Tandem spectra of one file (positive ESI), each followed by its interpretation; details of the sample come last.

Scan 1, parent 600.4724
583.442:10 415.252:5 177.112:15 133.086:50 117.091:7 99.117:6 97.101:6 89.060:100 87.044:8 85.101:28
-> Small ions: 133.086 C6H13O3+, 117.091 C6H13O2+, 99.117 C7H15+, 97.101 C7H13+, 89.060 C4H9O2+, 87.044 C4H7O2+, 85.101 C6H13+. Possible markers: 133.086 (polyethylene glycol unit), 89.060 (polyethylene glycol unit). Eluted at 376 s.

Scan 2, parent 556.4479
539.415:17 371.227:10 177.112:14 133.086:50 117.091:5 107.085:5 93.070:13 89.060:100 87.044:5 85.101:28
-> Small ions: 133.086 C6H13O3+, 117.091 C6H13O2+, 107.085 C8H11+, 93.070 C7H9+, 89.060 C4H9O2+, 85.101 C6H13+. Possible markers: 133.086 (polyethylene glycol unit), 89.060 (polyethylene glycol unit). Eluted at 378 s.

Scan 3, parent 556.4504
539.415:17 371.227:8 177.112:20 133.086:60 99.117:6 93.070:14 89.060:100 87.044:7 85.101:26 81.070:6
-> Small ions: 133.086 C6H13O3+, 99.117 C7H15+, 93.070 C7H9+, 89.060 C4H9O2+, 87.044 C4H7O2+, 85.101 C6H13+, 81.070 C6H9+. Possible markers: 133.086 (polyethylene glycol unit), 89.060 (polyethylene glycol unit). Eluted at 378 s.

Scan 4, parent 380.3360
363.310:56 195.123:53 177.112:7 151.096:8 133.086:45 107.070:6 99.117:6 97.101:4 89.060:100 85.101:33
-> [M+NH4]+ of C20H42O5; probably 3,6,9,12-Tetraoxatetracosan-1-ol, CCCCCCCCCCCCOCCOCCOCCOCCO or a near isomer. Class: Organooxygen compounds. Confidence 0.83. Eluted at 379 s.
Ranked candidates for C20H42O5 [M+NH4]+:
3,6,9,12-Tetraoxatetracosan-1-ol, CCCCCCCCCCCCOCCOCCOCCOCCO 0.83
2-[2-[2-[2-(3-methylundecoxy)ethoxy]ethoxy]ethoxy]ethanol, CCCCCCCCC(C)CCOCCOCCOCCOCCO 0.06
other 0.11
Assigned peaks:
85.101 C6H13+
97.101 C7H13+
99.117 C7H15+
107.070 C4H11O3+
151.096 C6H15O4+
195.123 C8H19O5+
363.310 C20H43O5+ (loss of NH3)

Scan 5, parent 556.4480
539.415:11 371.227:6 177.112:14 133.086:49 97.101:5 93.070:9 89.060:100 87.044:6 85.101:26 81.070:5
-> Small ions: 133.086 C6H13O3+, 93.070 C7H9+, 89.060 C4H9O2+, 87.044 C4H7O2+, 85.101 C6H13+, 81.070 C6H9+. Possible markers: 133.086 (polyethylene glycol unit), 89.060 (polyethylene glycol unit). Eluted at 381 s.

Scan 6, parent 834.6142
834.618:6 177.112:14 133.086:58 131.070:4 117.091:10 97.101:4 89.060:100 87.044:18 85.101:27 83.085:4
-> [M+NH4]+ of C41H84O15; a weak lead is CCCCCCCCCCCCCOCCOCCOCCOCCOCCOCCOCCOCCOCCOCCOCCOCCOCCOCCO or something close to it. Class: Organooxygen compounds. Confidence 0.51. Eluted at 383 s.
Ranked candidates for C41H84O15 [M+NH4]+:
CCCCCCCCCCCCCOCCOCCOCCOCCOCCOCCOCCOCCOCCOCCOCCOCCOCCOCCO 0.37
CC(C)CCCCCCCCCCOCCOCCOCCOCCOCCOCCOCCOCCOCCOCCOCCOCCOCCOCCO 0.05
other 0.58
Assigned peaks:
83.085 C6H11+
85.101 C6H13+
87.044 C4H7O2+
89.060 C4H9O2+
97.101 C7H13+
117.091 C6H13O2+
133.086 C6H13O3+
177.112 C8H17O4+
834.618 precursor

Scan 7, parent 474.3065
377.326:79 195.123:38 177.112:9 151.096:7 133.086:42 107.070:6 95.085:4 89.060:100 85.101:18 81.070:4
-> Small ions: 151.096 C6H15O4+, 133.086 C6H13O3+, 107.070 C4H11O3+, 89.060 C4H9O2+, 85.101 C6H13+. Possible markers: 133.086 (polyethylene glycol unit), 89.060 (polyethylene glycol unit). Eluted at 384 s.

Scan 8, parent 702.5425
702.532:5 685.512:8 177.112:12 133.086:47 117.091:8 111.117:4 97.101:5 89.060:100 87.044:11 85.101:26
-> Small ions: 133.086 C6H13O3+, 117.091 C6H13O2+, 97.101 C7H13+, 89.060 C4H9O2+, 87.044 C4H7O2+, 85.101 C6H13+. Possible markers: 133.086 (polyethylene glycol unit), 89.060 (polyethylene glycol unit). Eluted at 384 s.

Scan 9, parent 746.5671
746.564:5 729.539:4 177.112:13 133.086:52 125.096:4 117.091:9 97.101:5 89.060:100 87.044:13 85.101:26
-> Small ions: 133.086 C6H13O3+, 117.091 C6H13O2+, 97.101 C7H13+, 89.060 C4H9O2+, 87.044 C4H7O2+, 85.101 C6H13+. Possible markers: 133.086 (polyethylene glycol unit), 89.060 (polyethylene glycol unit). Eluted at 385 s.

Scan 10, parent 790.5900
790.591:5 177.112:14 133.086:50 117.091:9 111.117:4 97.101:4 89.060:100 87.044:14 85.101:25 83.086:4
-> C39H84NO14+; most likely C39H80O14 as [M+NH4]+. No structure assigned. Confidence 0.84. Eluted at 386 s.
Ranked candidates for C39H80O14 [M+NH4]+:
CCCCCCCCCCCCCOCCOCCOCCOCCOCCOCCOCCOCCOCCOCCOCCOCCOCCO 0.45
CC(C)CCCCCCCCCCOCCOCCOCCOCCOCCOCCOCCOCCOCCOCCOCCOCCOCCO 0.05
other 0.50
Assigned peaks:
85.101 C6H13+
87.044 C4H7O2+
89.060 C4H9O2+
97.101 C7H13+
117.091 C6H13O2+
133.086 C6H13O3+
177.112 C8H17O4+
790.591 precursor

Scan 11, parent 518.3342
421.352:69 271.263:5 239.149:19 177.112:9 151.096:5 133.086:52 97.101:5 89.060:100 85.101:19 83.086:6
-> [M+NH4]+ of C23H48O9S; probably CCCCCCCCCCCCCOCCOCCOCCOCCOCCOS(=O)(=O)O or a near isomer. Class: Organic sulfuric acids and derivatives. Confidence 0.70. Eluted at 388 s.
Ranked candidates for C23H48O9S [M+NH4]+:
CCCCCCCCCCCCCOCCOCCOCCOCCOCCOS(=O)(=O)O 0.70
other 0.30
Assigned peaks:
83.086 C6H11+
85.101 C6H13+
89.060 C4H9O2+
97.101 C7H13+
133.086 C6H13O3+
151.096 C6H15O4+
177.112 C8H17O4+
239.149 C10H23O6+
271.263 C17H35O2+
421.352 C23H49O6+ (loss of H3NO3S)

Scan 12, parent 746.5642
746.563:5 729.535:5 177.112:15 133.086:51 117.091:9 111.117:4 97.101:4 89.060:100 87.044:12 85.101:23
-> [M+NH4]+ of C37H76O13; a weak lead is CCCCCCCCCCCCCOCCOCCOCCOCCOCCOCCOCCOCCOCCOCCOCCOCCO or something close to it. Confidence 0.51. Eluted at 391 s.
Ranked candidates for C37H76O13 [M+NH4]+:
CCCCCCCCCCCCCOCCOCCOCCOCCOCCOCCOCCOCCOCCOCCOCCOCCO 0.37
CC(C)CCCCCCCCCCOCCOCCOCCOCCOCCOCCOCCOCCOCCOCCOCCOCCO 0.04
other 0.59
Assigned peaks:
85.101 C6H13+
87.044 C4H7O2+
89.060 C4H9O2+
111.117 C8H15+
117.091 C6H13O2+
133.086 C6H13O3+
177.112 C8H17O4+
729.535 C37H77O13+ (loss of NH3)
746.563 precursor

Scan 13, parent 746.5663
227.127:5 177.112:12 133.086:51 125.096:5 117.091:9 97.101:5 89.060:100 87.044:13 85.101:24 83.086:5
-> Small ions: 133.086 C6H13O3+, 125.096 C8H13O+, 117.091 C6H13O2+, 89.060 C4H9O2+, 87.044 C4H7O2+, 85.101 C6H13+, 83.086 C6H11+. Possible markers: 133.086 (polyethylene glycol unit), 89.060 (polyethylene glycol unit). Eluted at 393 s.

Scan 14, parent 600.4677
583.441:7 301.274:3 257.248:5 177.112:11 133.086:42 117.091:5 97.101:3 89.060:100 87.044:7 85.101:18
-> [M+NH4]+ of C30H62O10; a weak lead is CCCCCCCCCCOCC(C)OCC(C)OCCOCCOCCOCCOCCOCCOCCO or something close to it. Class: Organooxygen compounds. Confidence 0.50. Eluted at 393 s.
Ranked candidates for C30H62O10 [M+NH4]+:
CCCCCCCCCCOCC(C)OCC(C)OCCOCCOCCOCCOCCOCCOCCO 0.50
Polidocanol, CCCCCCCCCCCCOCCOCCOCCOCCOCCOCCOCCOCCOCCO 0.03
other 0.47
Assigned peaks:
85.101 C6H13+
87.044 C4H7O2+
89.060 C4H9O2+
117.091 C6H13O2+
133.086 C6H13O3+
177.112 C8H17O4+
257.248 C16H33O2+
583.441 C30H63O10+ (loss of NH3)

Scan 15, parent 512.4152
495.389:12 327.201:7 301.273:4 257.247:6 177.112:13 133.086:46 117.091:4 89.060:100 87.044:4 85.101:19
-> [M+NH4]+ of C26H54O8; probably Dodecylheptaglycol, CCCCCCCCCCCCOCCOCCOCCOCCOCCOCCOCCO or a near isomer. Class: Organooxygen compounds. Confidence 0.70. Eluted at 393 s.
Ranked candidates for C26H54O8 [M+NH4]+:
Dodecylheptaglycol, CCCCCCCCCCCCOCCOCCOCCOCCOCCOCCOCCO 0.70
other 0.30
Assigned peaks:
85.101 C6H13+
87.044 C4H7O2+
89.060 C4H9O2+
117.091 C6H13O2+
133.086 C6H13O3+
177.112 C8H17O4+
257.247 C16H33O2+
327.201 C14H31O8+
495.389 C26H55O8+ (loss of NH3)

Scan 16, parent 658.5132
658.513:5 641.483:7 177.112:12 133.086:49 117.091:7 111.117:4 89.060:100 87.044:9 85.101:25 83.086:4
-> [M+NH4]+ of C33H68O11; a weak lead is C13-Alcohol-10-ethoxylate, CCCCCCCCCCCCCOCCOCCOCCOCCOCCOCCOCCOCCOCCOCCO or something close to it. Class: Organooxygen compounds. Confidence 0.52. Eluted at 393 s.
Ranked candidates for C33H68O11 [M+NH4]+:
C13-Alcohol-10-ethoxylate, CCCCCCCCCCCCCOCCOCCOCCOCCOCCOCCOCCOCCOCCOCCO 0.41
CC(C)CCCCCCCCCCOCCOCCOCCOCCOCCOCCOCCOCCOCCOCCO 0.05
other 0.54
Assigned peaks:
85.101 C6H13+
87.044 C4H7O2+
89.060 C4H9O2+
117.091 C6H13O2+
133.086 C6H13O3+
177.112 C8H17O4+
641.483 C33H69O11+ (loss of NH3)
658.513 precursor

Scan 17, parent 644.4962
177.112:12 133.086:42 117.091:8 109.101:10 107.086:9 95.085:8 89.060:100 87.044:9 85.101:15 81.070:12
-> [M+NH4]+ of C32H66O11; a weak lead is CCCCCCCCCCCCOCCOCCOCCOCCOCCOCCOCCOCCOCCOCCO or something close to it. Class: Organooxygen compounds. This scan alone may not settle the call. Confidence 0.61. Eluted at 394 s.
Ranked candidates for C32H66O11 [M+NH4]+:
CCCCCCCCCCCCOCCOCCOCCOCCOCCOCCOCCOCCOCCOCCO 0.61
CC(C)CC(C)CC(CC(C)C)OCCOCCOCCOCCOCCOCCOCCOCCOCCOCCO 0.03
other 0.36
Assigned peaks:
81.070 C6H9+
85.101 C6H13+
87.044 C4H7O2+
89.060 C4H9O2+
95.085 C7H11+
107.086 C8H11+
109.101 C8H13+
117.091 C6H13O2+
133.086 C6H13O3+
177.112 C8H17O4+

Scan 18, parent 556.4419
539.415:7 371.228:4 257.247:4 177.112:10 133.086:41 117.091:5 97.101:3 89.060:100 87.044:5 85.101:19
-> [M+NH4]+ of C28H58O9; a weak lead is Octaethylene glycol monododecyl ether, CCCCCCCCCCCCOCCOCCOCCOCCOCCOCCOCCOCCO or something close to it. Class: Organooxygen compounds. Confidence 0.58. Eluted at 394 s.
Ranked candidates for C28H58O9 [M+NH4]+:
Octaethylene glycol monododecyl ether, CCCCCCCCCCCCOCCOCCOCCOCCOCCOCCOCCOCCO 0.58
other 0.42
Assigned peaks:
85.101 C6H13+
87.044 C4H7O2+
89.060 C4H9O2+
117.091 C6H13O2+
133.086 C6H13O3+
177.112 C8H17O4+
257.247 C16H33O2+
539.415 C28H59O9+ (loss of NH3)

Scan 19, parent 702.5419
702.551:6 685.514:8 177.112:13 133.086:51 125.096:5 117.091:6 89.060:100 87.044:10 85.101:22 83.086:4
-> Small ions: 133.086 C6H13O3+, 117.091 C6H13O2+, 89.060 C4H9O2+, 87.044 C4H7O2+, 85.101 C6H13+. Possible markers: 133.086 (polyethylene glycol unit), 89.060 (polyethylene glycol unit). Eluted at 395 s.

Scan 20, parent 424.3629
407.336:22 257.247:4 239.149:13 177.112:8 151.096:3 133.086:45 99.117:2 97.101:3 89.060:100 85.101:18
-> [M+NH4]+ of C22H46O6; probably Laureth-5, CCCCCCCCCCCCOCCOCCOCCOCCOCCO or a near isomer. Class: Organooxygen compounds. Confidence 0.82. Eluted at 395 s.
Ranked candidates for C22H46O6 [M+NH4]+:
Laureth-5, CCCCCCCCCCCCOCCOCCOCCOCCOCCO 0.82
other 0.18
Assigned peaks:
85.101 C6H13+
239.149 C10H23O6+
407.336 C22H47O6+ (loss of NH3)

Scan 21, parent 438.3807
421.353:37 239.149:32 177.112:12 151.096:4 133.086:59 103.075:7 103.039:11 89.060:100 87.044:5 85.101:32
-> Ion formula probably C23H52NO6+. This scan alone may not settle the call. Confidence 0.69. Eluted at 395 s.
Ranked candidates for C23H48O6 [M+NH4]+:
2-[2-[2-[2-(2-tridecoxyethoxy)ethoxy]ethoxy]ethoxy]ethanol, CCCCCCCCCCCCCOCCOCCOCCOCCOCCO 0.21
other 0.79
Assigned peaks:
85.101 C6H13+
87.044 C4H7O2+
103.039 C4H7O3+
103.075 C5H11O2+
151.096 C6H15O4+
239.149 C10H23O6+
421.353 C23H49O6+ (loss of NH3)

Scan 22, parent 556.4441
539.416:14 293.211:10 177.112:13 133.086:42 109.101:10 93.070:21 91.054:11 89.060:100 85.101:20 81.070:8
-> [M+NH4]+ of C28H58O9; a weak lead is Octaethylene glycol monododecyl ether, CCCCCCCCCCCCOCCOCCOCCOCCOCCOCCOCCOCCO or something close to it. Class: Organooxygen compounds. This scan alone may not settle the call. Confidence 0.59. Eluted at 396 s.
Ranked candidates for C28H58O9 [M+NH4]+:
Octaethylene glycol monododecyl ether, CCCCCCCCCCCCOCCOCCOCCOCCOCCOCCOCCOCCO 0.59
other 0.41
Assigned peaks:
81.070 C6H9+
85.101 C6H13+
89.060 C4H9O2+
91.054 C7H7+
93.070 C7H9+
109.101 C8H13+
133.086 C6H13O3+
177.112 C8H17O4+
293.211 C18H29O3+
539.416 C28H59O9+ (loss of NH3)

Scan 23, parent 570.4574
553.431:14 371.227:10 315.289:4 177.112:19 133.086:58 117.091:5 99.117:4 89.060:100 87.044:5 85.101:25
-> C29H64NO9+; most likely C29H60O9 as [M+NH4]+. No structure assigned. Class: Organooxygen compounds. Confidence 0.97. Eluted at 398 s.
Ranked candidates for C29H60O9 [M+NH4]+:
CCCCCCCCCCCCCOCCOCCOCCOCCOCCOCCOCCOCCO 0.24
CCCCCCCCCCCCOCCOCCOCCOCCOCCOCCOCCOCCOC 0.04
CC(C)CCCCCCCCCCOCCOCCOCCOCCOCCOCCOCCOCCO 0.03
other 0.69
Assigned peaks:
85.101 C6H13+
87.044 C4H7O2+
89.060 C4H9O2+
99.117 C7H15+
117.091 C6H13O2+
133.086 C6H13O3+
177.112 C8H17O4+
371.227 C16H35O9+
553.431 C29H61O9+ (loss of NH3)

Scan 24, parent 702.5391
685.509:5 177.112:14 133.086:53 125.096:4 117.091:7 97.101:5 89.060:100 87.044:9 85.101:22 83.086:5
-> C35H76NO12+; most likely C35H72O12 as [M+NH4]+. No structure assigned. Class: Organooxygen compounds. Confidence 0.80. Eluted at 398 s.
Ranked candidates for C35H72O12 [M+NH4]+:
CCCCCCCCCCCCCOCCOCCOCCOCCOCCOCCOCCOCCOCCOCCOCCO 0.47
CC(C)CCCCCCCCCCOCCOCCOCCOCCOCCOCCOCCOCCOCCOCCOCCO 0.04
other 0.49
Assigned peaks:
83.086 C6H11+
85.101 C6H13+
87.044 C4H7O2+
89.060 C4H9O2+
97.101 C7H13+
117.091 C6H13O2+
125.096 C8H13O+
133.086 C6H13O3+
177.112 C8H17O4+
685.509 C35H73O12+ (loss of NH3)

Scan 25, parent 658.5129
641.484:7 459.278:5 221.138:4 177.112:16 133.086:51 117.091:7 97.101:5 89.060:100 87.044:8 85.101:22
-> [M+NH4]+ of C33H68O11; a weak lead is C13-Alcohol-10-ethoxylate, CCCCCCCCCCCCCOCCOCCOCCOCCOCCOCCOCCOCCOCCOCCO or something close to it. Class: Organooxygen compounds. Confidence 0.52. Eluted at 399 s.
Ranked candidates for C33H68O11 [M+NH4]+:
C13-Alcohol-10-ethoxylate, CCCCCCCCCCCCCOCCOCCOCCOCCOCCOCCOCCOCCOCCOCCO 0.41
CC(C)CCCCCCCCCCOCCOCCOCCOCCOCCOCCOCCOCCOCCOCCO 0.05
other 0.54
Assigned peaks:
85.101 C6H13+
87.044 C4H7O2+
89.060 C4H9O2+
97.101 C7H13+
117.091 C6H13O2+
133.086 C6H13O3+
177.112 C8H17O4+
221.138 C10H21O5+
641.484 C33H69O11+ (loss of NH3)

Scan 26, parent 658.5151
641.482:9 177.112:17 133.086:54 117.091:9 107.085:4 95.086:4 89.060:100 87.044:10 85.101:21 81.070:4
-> Small ions: 133.086 C6H13O3+, 117.091 C6H13O2+, 89.060 C4H9O2+, 87.044 C4H7O2+, 85.101 C6H13+. Possible markers: 133.086 (polyethylene glycol unit), 89.060 (polyethylene glycol unit). Eluted at 399 s.

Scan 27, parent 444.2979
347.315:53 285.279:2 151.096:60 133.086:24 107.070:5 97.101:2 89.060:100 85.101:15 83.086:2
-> [M+NH4]+ of C20H42O7S; probably 2-[2-(2-tetradecoxyethoxy)ethoxy]ethyl hydrogen sulfate, CCCCCCCCCCCCCCOCCOCCOCCOS(=O)(=O)O or a near isomer. Class: Organic sulfuric acids and derivatives. Confidence 0.72. Eluted at 400 s.
Ranked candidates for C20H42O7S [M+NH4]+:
2-[2-(2-tetradecoxyethoxy)ethoxy]ethyl hydrogen sulfate, CCCCCCCCCCCCCCOCCOCCOCCOS(=O)(=O)O 0.72
other 0.28
Assigned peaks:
85.101 C6H13+
89.060 C4H9O2+
107.070 C4H11O3+
133.086 C6H13O3+
151.096 C6H15O4+
347.315 C20H43O4+ (loss of H3NO3S)

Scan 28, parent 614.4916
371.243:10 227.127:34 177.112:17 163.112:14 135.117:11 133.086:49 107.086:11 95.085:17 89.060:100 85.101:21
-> Small ions: 163.112 C11H15O+, 135.117 C10H15+, 133.086 C6H13O3+, 107.086 C8H11+, 95.085 C7H11+, 89.060 C4H9O2+, 85.101 C6H13+. Possible markers: 133.086 (polyethylene glycol unit), 89.060 (polyethylene glycol unit). Eluted at 402 s.

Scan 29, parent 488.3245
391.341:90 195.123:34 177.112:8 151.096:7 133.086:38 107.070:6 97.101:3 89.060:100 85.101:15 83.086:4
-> [M+NH4]+ of C22H46O8S; probably CCCCCCCCCCCCCCOCCOCCOCCOCCOS(=O)(=O)O or a near isomer. Class: Organic sulfuric acids and derivatives. Confidence 0.74. Eluted at 404 s.
Ranked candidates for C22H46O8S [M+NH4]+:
CCCCCCCCCCCCCCOCCOCCOCCOCCOS(=O)(=O)O 0.74
other 0.26
Assigned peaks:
85.101 C6H13+
89.060 C4H9O2+
107.070 C4H11O3+
133.086 C6H13O3+
151.096 C6H15O4+
177.112 C8H17O4+
195.123 C8H19O5+
391.341 C22H47O5+ (loss of H3NO3S)

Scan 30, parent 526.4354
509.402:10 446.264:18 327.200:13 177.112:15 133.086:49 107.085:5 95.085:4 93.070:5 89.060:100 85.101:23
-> Small ions: 133.086 C6H13O3+, 107.085 C8H11+, 89.060 C4H9O2+, 85.101 C6H13+. Possible markers: 133.086 (polyethylene glycol unit), 89.060 (polyethylene glycol unit). Eluted at 405 s.

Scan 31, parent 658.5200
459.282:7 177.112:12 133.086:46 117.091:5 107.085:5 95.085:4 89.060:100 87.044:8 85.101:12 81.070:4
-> Small ions: 133.086 C6H13O3+, 89.060 C4H9O2+, 87.044 C4H7O2+, 85.101 C6H13+. Possible markers: 133.086 (polyethylene glycol unit), 89.060 (polyethylene glycol unit). Eluted at 405 s.

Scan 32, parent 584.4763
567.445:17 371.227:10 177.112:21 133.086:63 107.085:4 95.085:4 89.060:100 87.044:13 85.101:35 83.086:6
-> Small ions: 133.086 C6H13O3+, 89.060 C4H9O2+, 87.044 C4H7O2+, 85.101 C6H13+, 83.086 C6H11+. Possible markers: 133.086 (polyethylene glycol unit), 89.060 (polyethylene glycol unit). Eluted at 407 s.

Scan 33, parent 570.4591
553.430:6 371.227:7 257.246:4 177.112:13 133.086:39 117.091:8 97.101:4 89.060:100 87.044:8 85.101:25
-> C29H64NO9+; most likely C29H60O9 as [M+NH4]+. No structure assigned. Class: Organooxygen compounds. Confidence 0.99. Eluted at 407 s.
Ranked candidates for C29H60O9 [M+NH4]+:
CCCCCCCCCCCCCOCCOCCOCCOCCOCCOCCOCCOCCO 0.24
CCCCCCCCCCCCOCCOCCOCCOCCOCCOCCOCCOCCOC 0.04
CC(C)CCCCCCCCCCOCCOCCOCCOCCOCCOCCOCCOCCO 0.03
other 0.69
Assigned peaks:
85.101 C6H13+
87.044 C4H7O2+
89.060 C4H9O2+
97.101 C7H13+
117.091 C6H13O2+
133.086 C6H13O3+
177.112 C8H17O4+
371.227 C16H35O9+
553.430 C29H61O9+ (loss of NH3)

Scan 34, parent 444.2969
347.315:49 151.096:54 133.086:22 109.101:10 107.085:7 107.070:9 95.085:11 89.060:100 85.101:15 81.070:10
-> Ion formula probably C20H46NO7S+. This scan alone may not settle the call. Confidence 0.54. Eluted at 407 s.
Ranked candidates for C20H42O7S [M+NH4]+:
2-[2-(2-tetradecoxyethoxy)ethoxy]ethyl hydrogen sulfate, CCCCCCCCCCCCCCOCCOCCOCCOS(=O)(=O)O 0.32
other 0.68
Assigned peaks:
81.070 C6H9+
85.101 C6H13+
89.060 C4H9O2+
95.085 C7H11+
107.070 C4H11O3+
107.085 C8H11+
109.101 C8H13+
133.086 C6H13O3+
151.096 C6H15O4+
347.315 C20H43O4+ (loss of H3NO3S)

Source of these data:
Species named by the depositors: Homo sapiens
Mass spectrometer: Q Exactive
Material: surface swab
Setting: house
Extract: ethanol
Study: Homechem LCMS data
